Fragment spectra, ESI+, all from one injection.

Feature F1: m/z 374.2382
89.0602;999 C4H9O2+, 133.0860;594 C6H13O3+, 357.2118;453 C15H33O9+ loss of NH3, 101.0601;396 C5H9O2+, 145.0859;383 C7H13O3+, 151.0965;100 C6H15O4+, 207.1227;98, 195.1227;89 C8H19O5+, 163.0964;81 C7H15O4+, 87.0446;63 C4H7O2+
-> Tentatively 1,3-bis[2-[2-(2-hydroxyethoxy)ethoxy]ethoxy]propan-2-ol, OCCOCCOCCOCC(O)COCCOCCOCCO or a related isomer (C15H32O9, [M+NH4]+). RT = 3.0 min.
Chance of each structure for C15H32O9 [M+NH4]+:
1,3-bis[2-[2-(2-hydroxyethoxy)ethoxy]ethoxy]propan-2-ol, OCCOCCOCCOCC(O)COCCOCCOCCO: 0.32
OCCOCCOCC(COCCOCCO)OCCOCCO: 0.07
OCCOCCOCCOCCOCCOCCOCC(O)CO: 0.04
something else: 0.57

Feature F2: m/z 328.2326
283.1750;999 C12H27O7+ loss of C2H7N, 89.0602;962 C4H9O2+, 133.0860;737 C6H13O3+, 103.0394;366 C4H7O3+, 177.1122;226 C8H17O4+, 265.1282;68, 103.0757;67 C5H11O2+, 87.0446;59 C4H7O2+, 239.1483;56, 195.1225;56 C8H19O5+
-> Ion C14H34NO7+, likely [M+NH4]+ of C14H30O7; structure open. RT = 3.0 min.
Chance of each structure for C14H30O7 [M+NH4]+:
CCOCCOCCOCCOCCOCCOCCO: 0.38
CCC(O)COCCOCCOCCOCCOCCO: 0.04
something else: 0.58

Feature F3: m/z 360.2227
87.0446;999 C4H7O2+, 131.0703;240 C6H11O3+, 360.2184;90, 219.1223;89, 89.0602;86 C4H9O2+, 113.0600;72 C6H9O2+, 86.0970;63 C5H12N+, 175.0969;45 C8H15O4+
-> Tentative composition C14H34NO9+. Another ion of the same compound would help confirm this. RT = 3.0 min

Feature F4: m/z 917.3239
138.0549;999 C7H8NO2+, 168.0655;440 C8H10NO3+, 187.0600;290 C8H11O5+, 204.0865;265 C8H14NO5+, 109.0287;245 C6H5O2+, 126.0551;195 C6H8NO2+, 210.0760;180 C10H12NO4+, 127.0391;139 C6H7O3+, 150.0550;139 C8H8NO2+, 186.0760;114 C8H12NO4+
-> Tentative composition C36H57N2O25+. RT = 3.0 min

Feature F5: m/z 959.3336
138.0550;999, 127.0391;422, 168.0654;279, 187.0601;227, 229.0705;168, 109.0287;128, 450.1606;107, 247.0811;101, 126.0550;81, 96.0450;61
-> Low-mass fragments fit 168.0654 C8H10NO3+, 138.0550 C7H8NO2+, 127.0391 C6H7O3+, 126.0550 C6H8NO2+, 109.0287 C6H5O2+, 96.0450 C5H6NO+. No confident formula. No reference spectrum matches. RT = 3.1 min

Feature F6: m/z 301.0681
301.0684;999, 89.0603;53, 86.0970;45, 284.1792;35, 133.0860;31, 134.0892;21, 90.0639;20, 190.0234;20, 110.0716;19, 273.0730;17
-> Losses from the precursor: CO to 273.0730. Low-mass fragments fit 133.0860 C6H13O3+, 110.0716 C5H8N3+, 89.0603 C4H9O2+, 86.0970 C5H12N+. Commonly read as 133.0860 (polyethylene glycol unit), 110.0716 (histidine immonium), 89.0603 (polyethylene glycol unit), though other structures fit. No confident formula. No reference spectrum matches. RT = 3.1 min

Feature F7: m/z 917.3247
138.0549;999 C7H8NO2+, 168.0655;743 C8H10NO3+, 187.0601;607 C8H11O5+, 210.0761;596 C10H12NO4+, 109.0287;524 C6H5O2+, 150.0550;475 C8H8NO2+, 126.0551;427 C6H8NO2+, 127.0391;290 C6H7O3+, 204.0866;282 C8H14NO5+, 81.0341;215 C5H5O+
-> Tentative composition C36H57N2O25+. RT = 3.1 min

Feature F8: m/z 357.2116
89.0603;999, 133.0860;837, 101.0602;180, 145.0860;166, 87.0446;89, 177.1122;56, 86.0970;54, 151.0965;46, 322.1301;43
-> Candidate ion formulas, none certain: C15H33O9+ 0.79. If right, neutral C15H32O9, [M+H]+. Assuming C15H33O9+: assigned ions: 177.1122 C8H17O4+, 151.0965 C6H15O4+, 145.0860 C7H13O3+, 133.0860 C6H13O3+, 101.0602 C5H9O2+, 89.0603 C4H9O2+, 87.0446 C4H7O2+. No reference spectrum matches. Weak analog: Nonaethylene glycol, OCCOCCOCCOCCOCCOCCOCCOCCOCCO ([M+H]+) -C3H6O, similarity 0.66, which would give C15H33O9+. RT = 3.2 min

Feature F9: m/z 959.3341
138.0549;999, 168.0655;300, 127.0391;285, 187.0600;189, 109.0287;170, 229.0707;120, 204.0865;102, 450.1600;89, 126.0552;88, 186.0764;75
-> Low-mass fragments fit 168.0655 C8H10NO3+, 138.0549 C7H8NO2+, 127.0391 C6H7O3+, 126.0552 C6H8NO2+, 109.0287 C6H5O2+. No confident formula. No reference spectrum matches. RT = 3.2 min

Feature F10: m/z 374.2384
89.0602;999 C4H9O2+, 133.0860;814 C6H13O3+, 357.2117;450 C15H33O9+ loss of NH3, 145.0859;230 C7H13O3+, 101.0601;199 C5H9O2+, 87.0446;95 C4H7O2+, 177.1121;95 C8H17O4+, 195.1227;78 C8H19O5+, 86.0969;63, 151.0963;58 C6H15O4+
-> Tentatively 1,3-bis[2-[2-(2-hydroxyethoxy)ethoxy]ethoxy]propan-2-ol, OCCOCCOCCOCC(O)COCCOCCOCCO or a related isomer (C15H32O9, [M+NH4]+). Likely class: Glycerolipids. RT = 3.2 min.
Chance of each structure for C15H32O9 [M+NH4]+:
1,3-bis[2-[2-(2-hydroxyethoxy)ethoxy]ethoxy]propan-2-ol, OCCOCCOCCOCC(O)COCCOCCOCCO: 0.32
OCCOCCOCC(COCCOCCO)OCCOCCO: 0.07
OCCOCCOCCOCCOCCOCCOCC(O)CO: 0.04
something else: 0.57

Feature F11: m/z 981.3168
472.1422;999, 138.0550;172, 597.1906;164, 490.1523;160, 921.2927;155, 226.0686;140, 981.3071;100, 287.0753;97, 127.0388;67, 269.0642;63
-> Low-mass fragments fit 138.0550 C7H8NO2+, 127.0388 C6H7O3+. No confident formula. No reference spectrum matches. RT = 3.2 min

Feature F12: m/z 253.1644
103.0758;999 C5H11O2+, 89.0602;944 C4H9O2+, 133.0860;420 C6H13O3+, 147.1015;155 C7H15O3+, 235.1463;86, 218.1099;83, 174.0844;61, 208.0962;52, 177.1131;40 C8H17O4+ loss of C3H8O2
-> Tentatively 2,5,8,11,14-Pentaoxahexadecan-16-ol, COCCOCCOCCOCCOCCO or a related isomer (C11H24O6, [M+H]+). RT = 3.2 min.
Chance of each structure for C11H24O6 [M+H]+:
2,5,8,11,14-Pentaoxahexadecan-16-ol, COCCOCCOCCOCCOCCO: 0.21
something else: 0.79

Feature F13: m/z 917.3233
138.0550;999 C7H8NO2+, 210.0760;808 C10H12NO4+, 168.0655;798 C8H10NO3+, 109.0287;639 C6H5O2+, 150.0550;584 C8H8NO2+, 187.0600;555 C8H11O5+, 126.0551;420 C6H8NO2+, 81.0341;265 C5H5O+, 127.0391;254 C6H7O3+, 246.0972;187 C10H16NO6+
-> Ion C36H57N2O25+, likely [M+H]+ of C36H56N2O25; structure open. RT = 3.2 min

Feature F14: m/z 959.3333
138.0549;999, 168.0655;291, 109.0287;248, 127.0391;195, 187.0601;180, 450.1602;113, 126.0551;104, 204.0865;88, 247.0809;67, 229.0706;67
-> Low-mass fragments fit 168.0655 C8H10NO3+, 138.0549 C7H8NO2+, 127.0391 C6H7O3+, 126.0551 C6H8NO2+, 109.0287 C6H5O2+. No confident formula. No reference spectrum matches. RT = 3.2 min

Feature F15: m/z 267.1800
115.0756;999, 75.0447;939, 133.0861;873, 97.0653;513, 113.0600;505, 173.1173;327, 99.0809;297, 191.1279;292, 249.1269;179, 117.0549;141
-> Low-mass fragments fit 133.0861 C6H13O3+, 99.0809 C6H11O+, 97.0653 C6H9O+. Commonly read as 133.0861 (polyethylene glycol unit), though other structures fit. No confident formula. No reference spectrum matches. RT = 3.3 min

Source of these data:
Source given for the study: environmental samples
Mass spectrometer: Q Exactive
Preparation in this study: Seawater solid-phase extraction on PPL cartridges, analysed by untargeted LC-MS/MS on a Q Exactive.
Run details: material: coastal sea water DOM; extract: PPL solid-phase extraction
Data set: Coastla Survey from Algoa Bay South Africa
